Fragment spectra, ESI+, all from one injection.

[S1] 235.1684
235.168 100% <C15H23O2+ precursor>; 217.194 24%; 217.159 15% <C15H21O+ (H2O lost)>; 179.106 10% <C11H15O2+ (C4H8 lost)>; 175.148 8% <C13H19+ (C2H4O2 lost)>;
161.095 8% <C11H13O+ (C4H10O lost)>; 153.112 6%; 147.116 6% <C11H15+ (C4H8O2 lost)>; 133.100 7% <C10H13+>; 119.085 8% <C9H11+>;
101.060 7% <C5H9O2+>; 95.086 7% <C7H11+>; 66.972 8%; 57.070 7% <C4H9+>
What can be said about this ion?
Likely formula C15H22O2 ([M+H]+, ion C15H23O2+). (p = 0.86). Retention time: 1195 s.

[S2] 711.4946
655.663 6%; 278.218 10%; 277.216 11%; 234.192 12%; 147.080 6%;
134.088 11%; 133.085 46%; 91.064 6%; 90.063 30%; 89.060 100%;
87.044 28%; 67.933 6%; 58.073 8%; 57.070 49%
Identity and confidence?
Small ions: 89.060 C4H9O2+, 87.044 C4H7O2+. Formula: undetermined. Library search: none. Retention time: 1197 s.

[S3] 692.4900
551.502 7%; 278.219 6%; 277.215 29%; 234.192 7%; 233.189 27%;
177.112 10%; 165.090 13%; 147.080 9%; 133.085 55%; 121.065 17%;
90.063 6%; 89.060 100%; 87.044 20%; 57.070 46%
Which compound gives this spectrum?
Small ions: 133.085 C6H13O3+, 121.065 C8H9O+, 89.060 C4H9O2+, 87.044 C4H7O2+, 57.070 C4H9+. Formula: undetermined. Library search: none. Retention time: 1199 s.

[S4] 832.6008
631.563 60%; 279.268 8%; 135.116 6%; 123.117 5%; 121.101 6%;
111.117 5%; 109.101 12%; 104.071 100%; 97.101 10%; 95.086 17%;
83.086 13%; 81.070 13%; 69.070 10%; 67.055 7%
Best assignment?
Small ions: 135.116 C10H15+, 123.117 C9H15+, 121.101 C9H13+, 111.117 C8H15+, 109.101 C8H13+, 104.071 C4H10NO2+, 97.101 C7H13+, 95.086 C7H11+, 83.086 C6H11+, 81.070 C6H9+, 69.070 C5H9+, 67.055 C5H7+. Formula: undetermined. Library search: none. Retention time: 1202 s.

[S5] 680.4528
495.260 9%; 341.267 31% <C20H37O4+>; 327.254 7% <C19H35O4+>; 277.216 31% <C18H29O2+>; 233.189 22% <C16H25O+>;
177.112 6% <C8H17O4+>; 165.090 6% <C10H13O2+>; 147.080 7% <C10H11O+>; 133.085 61% <C6H13O3+>; 131.070 6% <C6H11O3+>;
121.065 11% <C8H9O+>; 89.060 100% <C4H9O2+>; 87.044 36% <C4H7O2+>; 57.070 41% <C4H9+>
Identity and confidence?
Ion formula probably C34H66NO12+. (p = 0.58). Retention time: 1202 s.

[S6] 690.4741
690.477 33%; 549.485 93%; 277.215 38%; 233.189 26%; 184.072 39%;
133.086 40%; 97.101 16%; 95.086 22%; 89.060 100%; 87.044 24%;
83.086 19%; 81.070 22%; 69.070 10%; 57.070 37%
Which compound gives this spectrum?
Formula candidates: C36H68NO11+ (100% of fragment height). Assuming C36H68NO11+: fragment formulas: 549.485 C35H65O4+, 277.215 C18H29O2+, 233.189 C16H25O+, 133.086 C6H13O3+, 97.101 C7H13+, 95.086 C7H11+, 89.060 C4H9O2+, 87.044 C4H7O2+, 83.086 C6H11+, 81.070 C6H9+, 69.070 C5H9+, 57.070 C4H9+. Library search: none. Retention time: 1202 s.

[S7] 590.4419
554.417 8%; 350.233 63%; 332.224 100% <C17H34NO3S+>; 318.208 74% <C16H32NO3S+>; 250.252 50% <C17H32N+>;
236.237 73% <C16H30N+>; 150.021 7% <C4H8NO3S+>; 135.117 8% <C10H15+>; 124.006 31% <C2H6NO3S+>; 97.101 12% <C7H13+>;
95.086 19% <C7H11+>; 83.086 23% <C6H11+>; 81.070 19% <C6H9+>; 69.070 20% <C5H9+>
Annotation?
Tentatively CC(C)CCCCCCCCCC=CC(O)C(CS(=O)(=O)O)NC(=O)C(O)CCCCCCCCCCC(C)C or a related isomer (C32H63NO6S, [M+H]+). Likely class: Fatty Acyls. (p = 0.52). Retention time: 1203 s.
Chance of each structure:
CC(C)CCCCCCCCCC=CC(O)C(CS(=O)(=O)O)NC(=O)C(O)CCCCCCCCCCC(C)C as [M+H]+, p=0.32
CCCCCCCCCCCCC=CC(O)C(CS(=O)(=O)O)NC(=O)C(O)CCCCCCCCCCCCC as [M+H]+, p=0.10
RIF-1, CC(C)CCCCCCCCCCC(O)C(=O)NC(CS(=O)(=O)O)C(O)CC(O)CCCCCCCCCC(C)C as [M+H-H2O]+, p=0.03
other, p=0.55

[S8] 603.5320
277.215 37% <C18H29O2+>; 233.189 37% <C16H25O+>; 133.085 48%; 121.101 20% <C9H13+>; 121.065 29% <C8H9O+>;
109.101 27% <C8H13+>; 97.101 26% <C7H13+>; 95.086 48% <C7H11+>; 89.060 100%; 83.086 34% <C6H11+>;
81.070 40% <C6H9+>; 69.070 35% <C5H9+>; 67.055 21% <C5H7+>; 57.070 74% <C4H9+>
What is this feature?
Ion formula probably C39H71O4+. Retention time: 1204 s.

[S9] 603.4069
277.215 29% <C18H29O2+>; 233.189 35% <C16H25O+>; 165.090 17% <C10H13O2+>; 133.085 45% <C6H13O3+>; 121.101 16% <C9H13+>;
121.065 23% <C8H9O+>; 109.101 18% <C8H13+>; 97.101 23% <C7H13+>; 95.086 33% <C7H11+>; 89.060 100% <C4H9O2+>;
83.086 25% <C6H11+>; 81.070 26% <C6H9+>; 69.070 29% <C5H9+>; 57.070 55% <C4H9+>
Annotation?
Ion formula probably C32H59O10+. (p = 0.77). Retention time: 1204 s.

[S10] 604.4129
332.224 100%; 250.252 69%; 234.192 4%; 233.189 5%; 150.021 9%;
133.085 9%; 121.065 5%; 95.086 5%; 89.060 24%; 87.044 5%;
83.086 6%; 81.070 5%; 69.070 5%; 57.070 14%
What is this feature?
Ion formula probably C32H59O10+. The selected precursor is its M+1 isotope peak. Retention time: 1205 s.

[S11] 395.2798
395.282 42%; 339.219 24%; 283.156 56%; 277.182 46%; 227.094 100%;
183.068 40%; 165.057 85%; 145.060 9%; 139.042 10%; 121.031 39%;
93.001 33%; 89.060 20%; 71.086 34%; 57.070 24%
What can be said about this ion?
Neutral losses: C4H8 to 339.219. Small ions: 145.060 C5H9N2O3+, 89.060 C4H9O2+, 71.086 C5H11+, 57.070 C4H9+. Formula candidates: C20H43O5S+ (95% of fragment height). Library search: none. Retention time: 1205 s.

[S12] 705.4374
277.215 23% <C18H29O2+>; 233.189 21% <C16H25O+>; 184.073 24% <C9H12O4+•>; 175.097 4% <C8H15O4+>; 165.091 7% <C10H13O2+>;
147.080 10% <C10H11O+>; 133.085 16% <C6H13O3+>; 131.070 10% <C6H11O3+>; 121.064 12% <C8H9O+>; 115.086 9%;
103.039 100% <C4H7O3+>; 89.060 23% <C4H9O2+>; 87.044 43% <C4H7O2+>; 57.070 37% <C4H9+>
Identity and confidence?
Likely formula C36H64O13 ([M+H]+, ion C36H65O13+). (p = 0.89). Retention time: 1206 s.
Chance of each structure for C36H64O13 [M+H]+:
CC(C)(C)CC(C)(C)c1ccc(OCCOCCOCCOCCOCCOCCOCCOCCOCCOCCOCC(=O)O)cc1, p=0.49
CCCCCCCCc1ccc(OCCOCCOCCOCCOCCOCCOCCOCCOCCOCCOCC(=O)O)cc1, p=0.21
other, p=0.30

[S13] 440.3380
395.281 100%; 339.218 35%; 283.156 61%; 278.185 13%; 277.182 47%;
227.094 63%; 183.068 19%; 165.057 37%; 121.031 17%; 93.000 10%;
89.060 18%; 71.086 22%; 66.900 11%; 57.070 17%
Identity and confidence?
Neutral losses: C2H7N to 395.281. Small ions: 89.060 C4H9O2+, 71.086 C5H11+, 57.070 C4H9+. Formula: undetermined. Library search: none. Retention time: 1207 s.

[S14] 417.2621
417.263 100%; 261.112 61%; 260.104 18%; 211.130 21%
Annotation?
Formula: undetermined. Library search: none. Retention time: 1207 s.

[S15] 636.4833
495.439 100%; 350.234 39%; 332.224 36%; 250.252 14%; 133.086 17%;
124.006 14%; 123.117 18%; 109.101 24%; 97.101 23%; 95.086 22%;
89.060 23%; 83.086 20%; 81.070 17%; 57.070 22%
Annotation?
Formula candidates: C34H70NO7S+ (95% of fragment height). The first would be C34H69NO7S as [M+H]+. Assuming C34H70NO7S+: main product ions: 495.439 C31H59O4+, 350.234 C17H36NO4S+, 332.224 C17H34NO3S+, 250.252 C17H32N+, 124.006 C2H6NO3S+, 123.117 C9H15+, 109.101 C8H13+, 97.101 C7H13+, 95.086 C7H11+, 83.086 C6H11+, 81.070 C6H9+, 57.070 C4H9+. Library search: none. Retention time: 1208 s.

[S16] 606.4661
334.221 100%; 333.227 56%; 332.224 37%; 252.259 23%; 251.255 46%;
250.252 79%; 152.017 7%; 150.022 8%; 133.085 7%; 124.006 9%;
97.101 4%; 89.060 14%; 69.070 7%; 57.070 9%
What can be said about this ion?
Small ions: 89.060 C4H9O2+, 69.070 C5H9+, 57.070 C4H9+. Formula: undetermined. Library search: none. Retention time: 1208 s.

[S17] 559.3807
277.215 32% <C18H29O2+ from *CCOCCOc1ccc(C(C)(C)CC(C)(C)C)cc1>; 233.189 35% <C16H25O+ from *CCOc1ccc(C(C)(C)CC(C)(C)C)cc1>; 165.091 25% <C10H13O2+>; 149.095 4% <C10H13O+>; 147.080 11% <C10H11O+>;
133.085 50% <C6H13O3+ from *CCOCCOCCO>; 121.064 29% <C8H9O+>; 89.060 100% <C4H9O2+ from *CCOCCO>; 87.044 13% <C4H7O2+>; 57.070 57% <C4H9+ from *C(C)(C)C>
What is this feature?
[M+H]+ of C30H54O9, probably Anapoe-X-114, CC(C)(C)CC(C)(C)c1ccc(OCCOCCOCCOCCOCCOCCOCCOCCO)cc1. Likely class: Benzene and substituted derivatives. (p = 0.70). Retention time: 1209 s.
Chance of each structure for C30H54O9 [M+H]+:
Anapoe-X-114, CC(C)(C)CC(C)(C)c1ccc(OCCOCCOCCOCCOCCOCCOCCOCCO)cc1, p=0.70
other, p=0.30

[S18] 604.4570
332.224 100% <C17H34NO3S+>; 278.218 6%; 277.215 8% <C18H29O2+>; 250.252 67% <C17H32N+>; 233.189 8% <C16H25O+>;
150.022 7% <C4H8NO3S+>; 133.085 17%; 121.065 7% <C8H9O+>; 95.086 5% <C7H11+>; 89.060 35%;
87.044 6% <C4H7O2+>; 83.086 6% <C6H11+>; 81.070 5% <C6H9+>; 57.070 20% <C4H9+>
Identity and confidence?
Likely formula C33H65NO6S ([M+H]+, ion C33H66NO6S+). Likely class: Fatty Acyls. (p = 0.89). Retention time: 1209 s.
Chance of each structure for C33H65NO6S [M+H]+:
CC(C)CCCCCCCCCC=CC(O)C(CS(=O)(=O)O)NC(=O)C(O)CCCCCCCCCCCC(C)C (in silico), p=0.20
CCCCCCCCCCCCC=CC(O)C(CS(=O)(=O)O)NC(=O)C(O)CCCCCCCCCCCCCC, p=0.03
other, p=0.77

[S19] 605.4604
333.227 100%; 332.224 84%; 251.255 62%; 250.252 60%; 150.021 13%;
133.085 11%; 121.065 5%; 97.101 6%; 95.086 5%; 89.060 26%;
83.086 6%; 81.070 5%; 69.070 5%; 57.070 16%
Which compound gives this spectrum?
Likely formula C33H65NO6S ([M+H]+, ion C33H66NO6S+). Likely class: Fatty Acyls. The selected precursor is its M+1 isotope peak. (p = 0.83). Retention time: 1209 s.

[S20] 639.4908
399.281 18%; 381.273 34% <C21H37N2O4+>; 312.253 11% <C18H34NO3+>; 294.242 34% <C18H32NO2+>; 266.247 60% <C17H32NO+>;
237.220 35% <C16H29O+>; 219.210 17% <C16H27+>; 145.060 100% <C5H9N2O3+>; 123.116 10% <C9H15+>; 115.086 15% <C5H11N2O+>;
106.050 44% <C3H8NO3+>; 97.101 12% <C7H13+>; 83.086 10% <C6H11+>; 60.045 15% <C2H6NO+>
What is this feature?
Likely formula C36H66N2O7 ([M+H]+, ion C36H67N2O7+). Likely class: Carboxylic acids and derivatives. (p = 0.99). Retention time: 1211 s.
Chance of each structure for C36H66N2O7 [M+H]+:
CC(C)CCCCCCCC=CCCC(=O)OC(CCCCCCCCCCC(C)C)CC(=O)NCC(=O)NC(CO)C(=O)O, p=0.30
CCCCCC=CCCCCCCCC(=O)OC(CCCCCCCC)CCCCCCC(=O)NCC(=O)NC(CO)C(=O)O, p=0.11
other, p=0.59

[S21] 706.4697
360.193 16% <C21H28O5+•>; 277.214 28%; 233.189 18% <C16H25O+>; 184.073 19% <C9H12O4+•>; 165.091 8% <C10H13O2+>;
147.080 6% <C10H11O+>; 133.085 18% <C6H13O3+>; 121.064 8% <C8H9O+>; 115.086 7%; 103.039 100% <C4H7O3+>;
95.086 5% <C7H11+>; 89.060 26% <C4H9O2+>; 87.044 45% <C4H7O2+>; 57.070 40% <C4H9+>
Which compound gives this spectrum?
Likely formula C36H64O12 ([M+NH4]+, ion C36H68NO12+). (p = 0.83). Retention time: 1211 s.

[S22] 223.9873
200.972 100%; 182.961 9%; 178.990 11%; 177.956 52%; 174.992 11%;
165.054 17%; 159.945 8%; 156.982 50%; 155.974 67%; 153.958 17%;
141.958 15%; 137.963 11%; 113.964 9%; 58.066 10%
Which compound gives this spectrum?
Reads as inorganic or metal-containing ion. (p = 0.80). Retention time: 1211 s.

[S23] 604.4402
332.224 100%; 277.215 24% <C18H29O2+>; 250.252 64% <C17H32N+>; 233.189 18% <C16H25O+>; 209.116 5% <C12H17O3+>;
177.111 8%; 165.090 15% <C10H13O2+>; 150.021 8%; 133.085 36%; 121.065 13% <C8H9O+>;
89.060 57%; 87.044 8% <C4H7O2+>; 69.070 5% <C5H9+>; 57.070 27% <C4H9+>
Annotation?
Ion formula probably C32H62NO9+. This scan alone may not settle the call. (p = 0.80). Retention time: 1211 s.

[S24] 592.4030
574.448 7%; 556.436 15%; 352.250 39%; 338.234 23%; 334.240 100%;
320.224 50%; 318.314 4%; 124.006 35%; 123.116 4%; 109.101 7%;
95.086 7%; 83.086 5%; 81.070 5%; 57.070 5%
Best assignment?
Ion formula probably C30H58NO10+. This ion alone may not settle the call. Some main peaks are unassigned, so the spectrum may be mixed. Retention time: 1214 s.

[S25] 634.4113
348.219 14%; 277.215 34%; 250.252 15% <C17H32N+>; 248.236 16% <C17H30N+>; 233.188 20%;
147.065 13% <C6H11O4+>; 133.085 18% <C6H13O3+>; 131.070 15% <C6H11O3+>; 121.065 19% <C8H9O+>; 103.039 100% <C4H7O3+>;
89.060 30% <C4H9O2+>; 87.044 49% <C4H7O2+>; 74.097 14%; 57.070 35% <C4H9+>
What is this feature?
Likely formula C32H56O11 ([M+NH4]+, ion C32H60NO11+). This scan alone may not settle the call. (p = 0.86). Retention time: 1214 s.
Chance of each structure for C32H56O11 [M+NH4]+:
CC(C)(C)CC(C)(C)c1ccc(OCCOCCOCCOCCOCCOCCOCCOCCOCC(=O)O)cc1 (in silico), p=0.07
CCCCCCCCc1ccccc1OCCOCCOCCOCCOCCOCCOCCOCCOCC(=O)O, p=0.05
CCCCCCCCc1ccc(OCCOCCOCCOCCOCCOCCOCCOCCOCC(=O)O)cc1, p=0.03
other, p=0.85

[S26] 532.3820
403.230 7%; 277.215 50% <C18H29O2+ from *CCOCCOc1ccc(C(C)(C)CC(C)(C)C)cc1>; 233.189 31% <C16H25O+ from *CCOc1ccc(C(C)(C)CC(C)(C)C)cc1>; 209.116 15% <C12H17O3+>; 177.111 14%;
165.090 30% <C10H13O2+>; 147.080 11% <C10H11O+>; 133.085 76%; 121.064 27% <C8H9O+>; 89.060 100%;
87.044 8% <C4H7O2+>; 57.070 39% <C4H9+ from *C(C)(C)C>
Best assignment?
[M+NH4]+ of C28H50O8, probably CC(C)(C)CC(C)(C)c1ccc(OCCOCCOCCOCCOCCOCCOCCO)cc1. Likely class: Benzene and substituted derivatives. (p = 0.78). Retention time: 1215 s.
Chance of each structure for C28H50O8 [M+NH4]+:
CC(C)(C)CC(C)(C)c1ccc(OCCOCCOCCOCCOCCOCCOCCO)cc1, p=0.78
other, p=0.22

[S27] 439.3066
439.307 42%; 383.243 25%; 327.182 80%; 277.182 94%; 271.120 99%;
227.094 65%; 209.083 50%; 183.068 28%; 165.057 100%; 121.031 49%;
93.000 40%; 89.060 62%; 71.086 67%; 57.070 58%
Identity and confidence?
Small ions: 89.060 C4H9O2+, 71.086 C5H11+. Formula candidates: C22H47O6S+ (86% of fragment height). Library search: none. Retention time: 1215 s.

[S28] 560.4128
278.218 15%; 277.215 21% <C18H29O2+>; 234.192 16%; 233.189 18% <C16H25O+>; 177.111 9%;
165.090 19% <C10H13O2+>; 147.080 10% <C10H11O+>; 134.089 8%; 133.085 49%; 121.065 24% <C8H9O+>;
90.063 10%; 89.060 100%; 87.044 11% <C4H7O2+>; 57.070 46% <C4H9+>
What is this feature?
Tentatively CCOCCOCCOCCOCCOCCOCCOCCOc1ccc(C(C)(C)CC(C)(C)C)cc1 (C30H54O8, [M+NH4]+). Likely class: Benzene and substituted derivatives. (p = 0.54). Retention time: 1215 s.
Chance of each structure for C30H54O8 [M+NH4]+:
CCOCCOCCOCCOCCOCCOCCOCCOc1ccc(C(C)(C)CC(C)(C)C)cc1, p=0.54
other, p=0.46

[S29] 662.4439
616.410 9%; 521.457 34% <C33H61O4+>; 277.216 27% <C18H29O2+>; 233.188 19%; 175.095 9% <C8H15O4+>;
165.090 13% <C10H13O2+>; 147.064 14% <C6H11O4+>; 133.085 23% <C6H13O3+>; 131.070 20% <C6H11O3+>; 121.064 12% <C8H9O+>;
103.039 100% <C4H7O3+>; 89.060 17% <C4H9O2+>; 87.044 44% <C4H7O2+>; 57.070 39% <C4H9+>
Best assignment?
Likely formula C34H60O11 ([M+NH4]+, ion C34H64NO11+). (p = 0.86). Retention time: 1216 s.

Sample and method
Source: Leeuwenhoekiella aequorea
Instrument: Q Exactive Plus
Preparation in this study: Bacterial metabolite extracts analysed on a Q Exactive Plus LC-MS/MS.
Run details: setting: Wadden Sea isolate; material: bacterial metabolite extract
Title: microbeMASST submission MPI Bremen
